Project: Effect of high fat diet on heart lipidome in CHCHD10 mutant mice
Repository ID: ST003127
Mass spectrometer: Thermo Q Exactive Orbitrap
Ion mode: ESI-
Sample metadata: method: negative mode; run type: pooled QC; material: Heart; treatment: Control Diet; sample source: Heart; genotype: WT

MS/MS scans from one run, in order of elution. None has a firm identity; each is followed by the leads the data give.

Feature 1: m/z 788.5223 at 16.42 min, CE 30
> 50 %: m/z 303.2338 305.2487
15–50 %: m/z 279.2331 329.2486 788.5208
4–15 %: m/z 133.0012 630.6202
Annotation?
Peaks explained: 305.2487 C20H33O2-, 303.2338 C20H31O2-, 279.2331 C18H31O2-. Likely formula C45H76NO8P ([M-H]-, ion C45H75NO8P-). Likely class: Glycerophospholipids. Confidence 0.85.

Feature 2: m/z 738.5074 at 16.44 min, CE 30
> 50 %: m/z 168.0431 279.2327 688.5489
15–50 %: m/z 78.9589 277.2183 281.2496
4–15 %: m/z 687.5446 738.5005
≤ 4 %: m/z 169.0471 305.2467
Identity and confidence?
Main product ions: 279.2327 C18H31O2-, 168.0431 C4H11NO4P-. A weak lead: PE 36:4, C41H74NO8P, [M-H]-. Confidence 0.54.

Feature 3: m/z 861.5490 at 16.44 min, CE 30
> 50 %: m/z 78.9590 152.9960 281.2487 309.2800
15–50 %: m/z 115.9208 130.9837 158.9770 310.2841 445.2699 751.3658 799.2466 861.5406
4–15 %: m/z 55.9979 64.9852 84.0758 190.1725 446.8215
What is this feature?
Peaks explained: 309.2800 C20H37O2-, 281.2487 C18H33O2-. Probably PI 36:2, C45H83O13P, as [M-H]-. Confidence 0.71.

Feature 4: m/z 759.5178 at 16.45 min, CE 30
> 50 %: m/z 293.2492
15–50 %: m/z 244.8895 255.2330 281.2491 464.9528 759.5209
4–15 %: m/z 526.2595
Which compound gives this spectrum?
Main product ions: 293.2492 C19H33O2-, 281.2491 C18H33O2-, 255.2330 C16H31O2-. Tentative composition C41H76O10P-.

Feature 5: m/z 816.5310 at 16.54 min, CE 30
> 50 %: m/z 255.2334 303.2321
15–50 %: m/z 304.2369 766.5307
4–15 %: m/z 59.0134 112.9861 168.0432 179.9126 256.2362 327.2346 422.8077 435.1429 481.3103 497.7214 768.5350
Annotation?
Fragment formulas: 303.2321 C20H31O2-, 255.2334 C16H31O2-, 59.0134 C2H3O2-. Probably PC 36:4, C44H80NO8P, as [M+Cl]-. Confidence 0.75.

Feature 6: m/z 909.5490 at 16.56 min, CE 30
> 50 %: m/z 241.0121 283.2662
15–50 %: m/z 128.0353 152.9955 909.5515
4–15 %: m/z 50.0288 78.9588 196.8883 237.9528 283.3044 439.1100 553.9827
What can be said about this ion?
Tentative composition C49H82O13P-. A better scan would help confirm this.

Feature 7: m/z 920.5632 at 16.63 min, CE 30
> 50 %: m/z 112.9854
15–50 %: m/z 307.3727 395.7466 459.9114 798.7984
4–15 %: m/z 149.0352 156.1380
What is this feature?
Tentative composition C48H84NNaO12P-. Another ion of the same compound would help confirm this. Confidence 0.78.

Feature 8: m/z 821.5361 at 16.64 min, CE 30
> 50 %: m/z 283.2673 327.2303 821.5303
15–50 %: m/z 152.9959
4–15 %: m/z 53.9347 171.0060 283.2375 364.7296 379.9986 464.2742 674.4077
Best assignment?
Main product ions: 327.2303 C15H36O5P-, 171.0060 C3H8O6P-, 152.9959 C3H6O5P-. Ion formula C46H78O10P-; adduct and structure open.

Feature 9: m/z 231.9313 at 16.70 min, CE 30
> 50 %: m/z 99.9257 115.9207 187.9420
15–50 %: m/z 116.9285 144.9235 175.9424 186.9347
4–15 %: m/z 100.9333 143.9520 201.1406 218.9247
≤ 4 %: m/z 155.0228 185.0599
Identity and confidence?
Likely inorganic or metal-containing ion. Confidence 0.80.

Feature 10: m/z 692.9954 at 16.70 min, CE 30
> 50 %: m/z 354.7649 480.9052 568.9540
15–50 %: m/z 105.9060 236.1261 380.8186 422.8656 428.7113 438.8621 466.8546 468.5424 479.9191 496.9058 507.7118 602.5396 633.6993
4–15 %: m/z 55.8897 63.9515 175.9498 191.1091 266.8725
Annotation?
Likely inorganic or metal-containing ion. Confidence 0.80.

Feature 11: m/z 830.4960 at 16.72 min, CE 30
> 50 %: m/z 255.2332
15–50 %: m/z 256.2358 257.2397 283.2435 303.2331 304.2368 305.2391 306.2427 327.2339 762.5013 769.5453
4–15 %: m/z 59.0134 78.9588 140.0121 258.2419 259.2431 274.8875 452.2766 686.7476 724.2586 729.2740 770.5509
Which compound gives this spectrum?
Ion formula C44H74NNaO10P-; adduct and structure open. Another ion of the same compound would help confirm this.

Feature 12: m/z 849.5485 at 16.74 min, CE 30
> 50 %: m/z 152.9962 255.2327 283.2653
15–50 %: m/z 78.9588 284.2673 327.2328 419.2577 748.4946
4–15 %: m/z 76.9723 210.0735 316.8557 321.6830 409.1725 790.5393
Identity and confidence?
Tentative composition C47H79NO10P-. The selected precursor is its M+1 isotope peak. Confidence 0.81.

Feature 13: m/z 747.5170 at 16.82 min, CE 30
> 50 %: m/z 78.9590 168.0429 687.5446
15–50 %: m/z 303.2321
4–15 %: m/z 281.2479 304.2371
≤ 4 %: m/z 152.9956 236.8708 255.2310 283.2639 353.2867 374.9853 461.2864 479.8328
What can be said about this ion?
Ion formula C40H76O10P-; adduct and structure open. Likely class: Glycerophospholipids. A better scan would help confirm this. Confidence 0.94. The spectrum may be mixed.

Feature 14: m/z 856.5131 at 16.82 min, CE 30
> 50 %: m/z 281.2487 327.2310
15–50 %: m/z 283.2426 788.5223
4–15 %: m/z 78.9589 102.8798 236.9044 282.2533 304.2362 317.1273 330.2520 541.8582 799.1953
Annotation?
Probably PE 40:7, C45H76NO8P, as [M-H+HCOONa]-. Another ion of the same compound would help confirm this. Confidence 0.86.

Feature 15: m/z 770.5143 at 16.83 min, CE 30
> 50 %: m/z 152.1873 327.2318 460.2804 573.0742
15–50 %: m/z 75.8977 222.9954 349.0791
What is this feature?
Tentative composition C45H73NO7P-. A better scan would help confirm this.

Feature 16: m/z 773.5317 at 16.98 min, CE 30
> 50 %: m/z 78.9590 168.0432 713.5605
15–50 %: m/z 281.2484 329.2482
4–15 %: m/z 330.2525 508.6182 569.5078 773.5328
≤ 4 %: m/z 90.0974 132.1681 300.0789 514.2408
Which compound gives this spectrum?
Likely formula C42H79O10P ([M-H]-, ion C42H78O10P-). Likely class: Glycerophospholipids. A better scan would help confirm this. Confidence 0.88. The spectrum may be mixed.

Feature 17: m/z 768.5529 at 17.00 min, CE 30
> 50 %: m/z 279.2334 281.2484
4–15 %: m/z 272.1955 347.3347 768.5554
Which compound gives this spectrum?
Fragments: 281.2484 C18H33O2-, 279.2334 C18H31O2-. Probably PE 38:3, C43H80NO8P, as [M-H]-. Confidence 0.81.

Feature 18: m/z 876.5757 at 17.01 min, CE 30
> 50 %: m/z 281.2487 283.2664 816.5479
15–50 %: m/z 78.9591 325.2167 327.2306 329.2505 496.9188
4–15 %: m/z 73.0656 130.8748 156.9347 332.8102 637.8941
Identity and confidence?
Assigned ions: 327.2306 C15H36O5P-, 281.2487 C18H33O2-. Tentative composition C49H83NO10P-.

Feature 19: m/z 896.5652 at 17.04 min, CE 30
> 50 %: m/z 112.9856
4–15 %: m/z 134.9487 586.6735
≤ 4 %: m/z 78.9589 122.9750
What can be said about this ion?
Ion formula C48H83NO12P-; adduct and structure open. Another ion of the same compound would help confirm this. Much of the strong signal is not assigned to this ion.

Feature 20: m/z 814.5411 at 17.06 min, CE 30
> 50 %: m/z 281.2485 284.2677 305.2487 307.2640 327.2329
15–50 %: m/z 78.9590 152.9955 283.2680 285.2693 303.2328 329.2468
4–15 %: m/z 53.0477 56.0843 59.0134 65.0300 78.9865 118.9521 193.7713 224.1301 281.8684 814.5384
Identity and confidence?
Likely formula C47H78NO8P ([M-H]-, ion C47H77NO8P-). A better scan would help confirm this. Confidence 0.92.

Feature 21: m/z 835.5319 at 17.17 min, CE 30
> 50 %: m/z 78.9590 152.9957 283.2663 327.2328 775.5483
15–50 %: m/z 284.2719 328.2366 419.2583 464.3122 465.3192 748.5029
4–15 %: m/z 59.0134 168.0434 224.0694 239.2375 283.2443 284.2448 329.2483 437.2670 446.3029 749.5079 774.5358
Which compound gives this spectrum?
Ion formula C46H77NO10P-; adduct and structure open. The selected precursor is its M+1 isotope peak. The spectrum may be mixed.

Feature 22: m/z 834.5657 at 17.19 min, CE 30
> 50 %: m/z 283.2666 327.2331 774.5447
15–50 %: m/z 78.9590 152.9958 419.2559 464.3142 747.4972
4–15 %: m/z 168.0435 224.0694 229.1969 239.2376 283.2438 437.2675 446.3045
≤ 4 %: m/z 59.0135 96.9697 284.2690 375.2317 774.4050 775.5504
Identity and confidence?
Neutral losses: C2H4O2 to 774.5447. Fragment formulas: 774.5447 C45H77NO7P-, 464.3142 C23H47NO6P-, 327.2331 C22H31O2-, 152.9958 C3H6O5P-. Ion formula C47H81NO9P-; adduct and structure open. Likely class: Glycerophospholipids. Confidence 1.00.
